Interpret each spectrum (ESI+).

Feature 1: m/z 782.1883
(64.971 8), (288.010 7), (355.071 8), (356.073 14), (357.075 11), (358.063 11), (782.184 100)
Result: Tentatively Fast green FCF, CCN(Cc1cccc(S(=O)(=O)O)c1)c1ccc(C(=C2C=CC(=[N+](CC)Cc3cccc(S(=O)(=O)O)c3)C=C2)c2ccc(O)cc2S(=O)(=O)[O-])cc1 (C37H36N2O10S3, [M+NH4]+). tR 602 s.

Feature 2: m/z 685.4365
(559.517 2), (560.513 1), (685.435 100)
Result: The ion is C42H63NaO4P+. This ion alone may not settle the call. tR 684 s.

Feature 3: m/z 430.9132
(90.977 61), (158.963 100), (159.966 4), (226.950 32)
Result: Reads as inorganic or metal-containing ion. tR 729 s.

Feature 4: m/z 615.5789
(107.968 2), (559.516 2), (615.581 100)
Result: Reads as inorganic or metal-containing ion. A better scan would help confirm this. tR 704 s.

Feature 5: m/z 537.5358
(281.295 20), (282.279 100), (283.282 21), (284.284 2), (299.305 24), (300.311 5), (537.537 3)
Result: Tentatively N-[2-(hexadecanoylamino)ethyl]hexadecanamide, CCCCCCCCCCCCCCCC(=O)NCCNC(=O)CCCCCCCCCCCCCCC or a related isomer (C34H68N2O2, [M+H]+). Class: Fatty Acyls. tR 684 s.
Ranked candidates for C34H68N2O2 [M+H]+: N-[2-(hexadecanoylamino)ethyl]hexadecanamide, CCCCCCCCCCCCCCCC(=O)NCCNC(=O)CCCCCCCCCCCCCCC: 0.68 | not listed: 0.32
Peak formulas, by exact mass: 537.537: precursor | 299.305: C18H39N2O+ | 282.279: C18H36NO+ | 281.295: C18H37N2+

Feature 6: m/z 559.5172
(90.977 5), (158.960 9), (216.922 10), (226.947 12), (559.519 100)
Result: Reads as inorganic or metal-containing ion. tR 716 s.

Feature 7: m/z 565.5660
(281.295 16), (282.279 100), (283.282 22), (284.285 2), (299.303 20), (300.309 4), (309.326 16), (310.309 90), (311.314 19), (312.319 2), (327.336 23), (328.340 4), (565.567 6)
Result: [M+H]+ of C36H72N2O2; probably N-[2-(hexadecanoylamino)ethyl]octadecanamide, CCCCCCCCCCCCCCCCCC(=O)NCCNC(=O)CCCCCCCCCCCCCCC or a near isomer. tR 580 s.
Ranked candidates for C36H72N2O2 [M+H]+: N-[2-(hexadecanoylamino)ethyl]octadecanamide, CCCCCCCCCCCCCCCCCC(=O)NCCNC(=O)CCCCCCCCCCCCCCC: 0.73 | not listed: 0.27
Peak formulas, by exact mass: 565.567: precursor | 327.336: C20H43N2O+ | 310.309: C20H40NO+ | 309.326: C20H41N2+ | 299.303: C18H39N2O+ | 282.279: C18H36NO+ | 281.295: C18H37N2+

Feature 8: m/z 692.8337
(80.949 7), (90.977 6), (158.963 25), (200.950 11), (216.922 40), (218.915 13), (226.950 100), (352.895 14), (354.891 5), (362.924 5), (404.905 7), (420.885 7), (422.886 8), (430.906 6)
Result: Reads as inorganic or metal-containing ion. tR 727 s.

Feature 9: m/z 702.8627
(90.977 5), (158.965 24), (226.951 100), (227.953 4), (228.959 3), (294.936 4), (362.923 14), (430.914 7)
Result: Probably not a sample metabolite as such: salt cluster ion, C7H14O21P2Na9+. A better scan would help confirm this. tR 729 s.

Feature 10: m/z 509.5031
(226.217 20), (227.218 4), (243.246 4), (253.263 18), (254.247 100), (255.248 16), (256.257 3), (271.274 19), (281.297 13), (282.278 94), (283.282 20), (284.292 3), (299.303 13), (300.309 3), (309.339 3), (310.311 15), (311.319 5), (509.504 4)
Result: Tentatively N-[2-(tetradecanoylamino)ethyl]hexadecanamide, CCCCCCCCCCCCCCCC(=O)NCCNC(=O)CCCCCCCCCCCCC or a related isomer (C32H64N2O2, [M+H]+). tR 637 s.
Ranked candidates for C32H64N2O2 [M+H]+: N-[2-(tetradecanoylamino)ethyl]hexadecanamide, CCCCCCCCCCCCCCCC(=O)NCCNC(=O)CCCCCCCCCCCCC: 0.50 | not listed: 0.50
Peak formulas, by exact mass: 509.504: precursor | 310.311: C20H40NO+ | 299.303: C18H39N2O+ | 282.278: C18H36NO+ | 271.274: C16H35N2O+ | 254.247: C16H32NO+ | 253.263: C16H33N2+ | 226.217: C14H28NO+

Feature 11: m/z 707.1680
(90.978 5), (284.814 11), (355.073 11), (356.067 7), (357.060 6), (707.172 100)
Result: Reads as siloxane background ion. A better scan would help confirm this. tR 574 s.

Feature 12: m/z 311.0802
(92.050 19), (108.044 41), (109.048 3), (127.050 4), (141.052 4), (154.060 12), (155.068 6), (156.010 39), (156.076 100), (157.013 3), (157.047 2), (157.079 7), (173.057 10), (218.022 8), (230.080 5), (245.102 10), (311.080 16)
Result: Likely Sulfadimethoxine, COc1cc(NS(=O)(=O)c2ccc(N)cc2)nc(OC)n1 (C12H14N4O4S, [M+H]+). Class: Benzene and substituted derivatives. tR 234 s.
Ranked candidates for C12H14N4O4S [M+H]+: Sulfadimethoxine, COc1cc(NS(=O)(=O)c2ccc(N)cc2)nc(OC)n1: 0.79 | sulphamoprine, COc1cc(OC)nc(NS(=O)(=O)c2ccc(N)cc2)n1: 0.09 | Sulfadoxine, COc1ncnc(NS(=O)(=O)c2ccc(N)cc2)c1OC: 0.05 | not listed: 0.07
Peak formulas, by exact mass: 311.080: precursor | 245.102: C12H13N4O2+ | 218.022: C6H8N3O4S+ from *S(=O)(=O)Nc1cc(OC)nc(OC)n1 | 173.057: C9H7N3O+• | 156.076: C6H10N3O2+ from *Nc1cc(OC)nc(OC)n1 | 156.010: C6H6NO2S+ from *S(=O)(=O)c1ccc(N)cc1 | 154.060: C6H8N3O2+ from *Nc1cc(OC)nc(OC)n1 | 108.044: C6H6NO+ | 92.050: C6H6N+ from *c1ccc(N)cc1

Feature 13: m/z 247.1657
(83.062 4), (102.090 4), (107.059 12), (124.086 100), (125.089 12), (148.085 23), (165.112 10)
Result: Best ion formula, uncertain: C12H19N6+. tR 730 s.
Peak formulas, by exact mass: 165.112: C8H13N4+ | 148.085: C8H10N3+ | 124.086: C6H10N3+ | 107.059: C6H7N2+

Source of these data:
Instrument: maXis
Run type: blank
Method: C18 UHPLC maXis positive
Title: Caltech - Metabolomics Mouse Gut Samples
Repository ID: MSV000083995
